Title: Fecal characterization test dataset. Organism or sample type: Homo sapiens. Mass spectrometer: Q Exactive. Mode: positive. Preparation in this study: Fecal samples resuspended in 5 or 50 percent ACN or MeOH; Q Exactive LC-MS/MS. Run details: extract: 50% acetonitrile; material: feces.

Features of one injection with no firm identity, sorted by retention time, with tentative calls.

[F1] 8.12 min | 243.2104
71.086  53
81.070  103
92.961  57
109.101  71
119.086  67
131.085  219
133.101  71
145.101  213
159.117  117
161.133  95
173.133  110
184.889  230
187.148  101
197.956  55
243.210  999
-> Ion formula probably C18H27+. A better scan would help confirm this. (p = 0.84).
Peak assignments: 71.086 = C5H11+ | 81.070 = C6H9+ | 109.101 = C8H13+ | 119.086 = C9H11+ | 131.085 = C10H11+ | 133.101 = C10H13+ | 145.101 = C11H13+ | 159.117 = C12H15+ | 161.133 = C12H17+ | 173.133 = C13H17+ | 187.148 = C14H19+ | 243.210 = C18H27+ precursor

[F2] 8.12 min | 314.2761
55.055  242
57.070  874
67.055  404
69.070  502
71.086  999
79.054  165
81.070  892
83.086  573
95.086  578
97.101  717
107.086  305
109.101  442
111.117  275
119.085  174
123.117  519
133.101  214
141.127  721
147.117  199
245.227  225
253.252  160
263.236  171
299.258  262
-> C19H37O3+; most likely C19H36O3 as [M+H]+. No structure assigned. Likely class: Fatty Acyls. The selected precursor is its M+1 isotope peak. (p = 0.89)

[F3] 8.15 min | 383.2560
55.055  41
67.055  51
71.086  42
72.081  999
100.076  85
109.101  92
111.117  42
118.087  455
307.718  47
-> By mass alone: 118.087 C5H12NO2+, 109.101 C8H13+, 100.076 C5H10NO+, 72.081 C4H10N+, 67.055 C5H7+.

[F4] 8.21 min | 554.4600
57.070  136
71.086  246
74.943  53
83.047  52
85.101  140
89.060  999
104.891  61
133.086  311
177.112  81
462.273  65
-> Tentatively CCCCCCCCCCCCCCCOCCOCCOCCOCCOCCOCCOCCO or a related isomer (C29H60O8, [M+NH4]+). Likely class: Organooxygen compounds. (p = 0.62).
Ranked candidates for C29H60O8 [M+NH4]+: CCCCCCCCCCCCCCCOCCOCCOCCOCCOCCOCCOCCO 62% | other 38%
Peak assignments: 57.070 = C4H9+ | 71.086 = C5H11+ | 85.101 = C6H13+

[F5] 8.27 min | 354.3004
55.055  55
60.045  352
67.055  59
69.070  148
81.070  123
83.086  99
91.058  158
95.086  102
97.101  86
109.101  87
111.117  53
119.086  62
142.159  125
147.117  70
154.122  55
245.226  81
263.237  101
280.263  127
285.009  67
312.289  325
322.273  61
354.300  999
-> C21H40NO3+; most likely C21H39NO3 as [M+H]+. No structure assigned. Likely class: Fatty Acyls. (p = 0.77).
Ranked candidates: methyl 10-acetamido-9-hydroxyoctadecanoate, CCCCCCCCC(NC(C)=O)C(O)CCCCCCCC(=O)OC as [M+H-H2O]+ 18% | CCCCCCCCC1N=C(C)OC1CCCCCCCC(=O)OC as [M+H]+ 8% | methyl 8-[(2S,3R)-1-acetyl-3-octylaziridin-2-yl]octanoate, CCCCCCCCC1C(CCCCCCCC(=O)OC)N1C(C)=O as [M+H]+ 7% | CCCCCCCCC1OC(C)=NC1CCCCCCCC(=O)OC as [M+H]+ 6% | other 61%
Peak assignments: 55.055 = C4H7+ | 60.045 = C2H6NO+ | 67.055 = C5H7+ | 69.070 = C5H9+ | 81.070 = C6H9+ | 83.086 = C6H11+ | 95.086 = C7H11+ | 97.101 = C7H13+ | 109.101 = C8H13+ | 111.117 = C8H15+ | 119.086 = C9H11+ | 142.159 = C9H20N+ | 147.117 = C11H15+ | 154.122 = C9H16NO+ | 245.226 = C18H29+ | 263.237 = C18H31O+ | 280.263 = C18H34NO+ | 312.289 = C19H38NO2+ | 322.273 = C20H36NO2+ | 354.300 = C21H40NO3+ precursor

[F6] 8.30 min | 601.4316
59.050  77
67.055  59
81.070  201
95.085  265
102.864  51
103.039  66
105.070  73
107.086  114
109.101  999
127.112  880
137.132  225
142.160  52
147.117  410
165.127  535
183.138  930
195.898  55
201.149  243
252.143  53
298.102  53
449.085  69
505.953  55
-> Formula candidates: C33H61O9+, score 0.33; C34H57N4O5+, score 0.13. By mass alone: 147.117 C11H15+, 142.160 C9H20N+, 137.132 C10H17+, 127.112 C8H15O+, 109.101 C8H13+, 107.086 C8H11+, 105.070 C8H9+, 103.039 C4H7O3+, 95.085 C7H11+, 81.070 C6H9+, 67.055 C5H7+, 59.050 C3H7O+.

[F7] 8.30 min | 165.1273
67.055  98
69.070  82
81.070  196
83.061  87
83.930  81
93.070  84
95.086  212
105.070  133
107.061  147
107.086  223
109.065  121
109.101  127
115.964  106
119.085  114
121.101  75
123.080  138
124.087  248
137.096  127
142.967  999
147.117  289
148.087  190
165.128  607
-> Composition C11H17O+; not identified further.

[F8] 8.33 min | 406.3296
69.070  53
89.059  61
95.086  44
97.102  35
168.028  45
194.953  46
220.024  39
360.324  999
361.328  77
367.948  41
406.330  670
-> Ion formula probably C23H45NNaO3+. A better scan would help confirm this. (p = 0.76).
Ranked candidates for C23H45NO3 [M+Na]+: 11-(dodecanoylamino)undecanoic acid, CCCCCCCCCCCC(=O)NCCCCCCCCCCC(=O)O 5% | Serinolamide A, CCCCCCCCCCCCCC=CCCC(=O)N(C)C(CO)COC 3% | other 92%
Peak assignments: 69.070 = C5H9+ | 95.086 = C7H11+ | 360.324 = C22H43NNaO+ | 406.330 = C23H45NNaO3+ precursor

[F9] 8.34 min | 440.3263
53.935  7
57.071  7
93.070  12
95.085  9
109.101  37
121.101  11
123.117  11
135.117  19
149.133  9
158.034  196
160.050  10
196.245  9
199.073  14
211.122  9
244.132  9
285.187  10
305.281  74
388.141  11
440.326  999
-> By mass alone: 135.117 C10H15+, 123.117 C9H15+, 121.101 C9H13+, 109.101 C8H13+, 93.070 C7H9+.

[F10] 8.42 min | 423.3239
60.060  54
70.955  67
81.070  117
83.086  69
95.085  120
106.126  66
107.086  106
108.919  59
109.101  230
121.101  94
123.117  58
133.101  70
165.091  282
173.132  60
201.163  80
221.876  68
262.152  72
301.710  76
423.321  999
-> Formula candidates: C29H43O2+, score 0.36. By mass alone: 173.132 C13H17+, 133.101 C10H13+, 123.117 C9H15+, 121.101 C9H13+, 109.101 C8H13+, 107.086 C8H11+, 95.085 C7H11+, 83.086 C6H11+, 81.070 C6H9+.

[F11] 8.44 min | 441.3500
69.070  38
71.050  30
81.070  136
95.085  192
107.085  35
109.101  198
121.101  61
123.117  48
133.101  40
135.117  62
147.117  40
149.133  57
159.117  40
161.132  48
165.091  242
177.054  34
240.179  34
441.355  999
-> Formula candidates: C25H49N2O2S+, score 0.25. By mass alone: 161.132 C12H17+, 159.117 C12H15+, 149.133 C11H17+, 147.117 C11H15+, 135.117 C10H15+, 133.101 C10H13+, 123.117 C9H15+, 121.101 C9H13+, 109.101 C8H13+, 107.085 C8H11+, 95.085 C7H11+, 81.070 C6H9+, 71.050 C4H7O+, 69.070 C5H9+.

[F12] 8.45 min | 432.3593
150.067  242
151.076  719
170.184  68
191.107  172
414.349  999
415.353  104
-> Formula candidates: C26H46N3O2+, score 0.54. If right, neutral C26H45N3O2, [M+H]+. If C26H46N3O2+: main product ions: 414.349 C26H44N3O+, 191.107 C12H15O2+, 151.076 C9H11O2+. Mass differences fit H2O to 414.349.

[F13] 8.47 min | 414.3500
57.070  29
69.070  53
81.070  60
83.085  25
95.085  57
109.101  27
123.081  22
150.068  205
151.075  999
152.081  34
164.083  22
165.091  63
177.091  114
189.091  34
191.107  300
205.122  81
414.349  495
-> By mass alone: 95.085 C7H11+, 81.070 C6H9+, 69.070 C5H9+.

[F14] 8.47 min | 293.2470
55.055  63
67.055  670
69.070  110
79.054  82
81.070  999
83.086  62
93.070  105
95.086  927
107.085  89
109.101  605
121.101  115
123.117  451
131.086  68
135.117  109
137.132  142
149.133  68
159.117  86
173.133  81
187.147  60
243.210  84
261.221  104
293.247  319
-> Tentatively the lipid FA 18:3 methyl ester (C19H32O2, [M+H]+). (p = 0.84).
Peak assignments: 55.055 = C4H7+ | 67.055 = C5H7+ | 69.070 = C5H9+ | 79.054 = C6H7+ | 81.070 = C6H9+ | 83.086 = C6H11+ | 93.070 = C7H9+ | 95.086 = C7H11+ | 107.085 = C8H11+ | 109.101 = C8H13+ | 121.101 = C9H13+ | 123.117 = C9H15+ | 131.086 = C10H11+ | 135.117 = C10H15+ | 137.132 = C10H17+ | 149.133 = C11H17+ | 159.117 = C12H15+ | 261.221 = C18H29O+ | 293.247 = C19H33O2+ precursor

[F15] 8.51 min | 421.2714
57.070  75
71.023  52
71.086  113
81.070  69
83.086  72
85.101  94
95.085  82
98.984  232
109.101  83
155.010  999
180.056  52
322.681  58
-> Ion formula probably C21H42O6P+. (p = 0.74).
Ranked candidates for C21H41O6P [M+H]+: CPA(18:0/0:0), CCCCCCCCCCCCCCCCCC(=O)OCC1COP(=O)(O)O1 41% | other 59%
Peak assignments: 57.070 = C4H9+ | 71.086 = C5H11+ | 81.070 = C6H9+ | 83.086 = C6H11+ | 85.101 = C6H13+ | 95.085 = C7H11+ | 98.984 = H4O4P+ | 109.101 = C8H13+ | 155.010 = C3H8O5P+
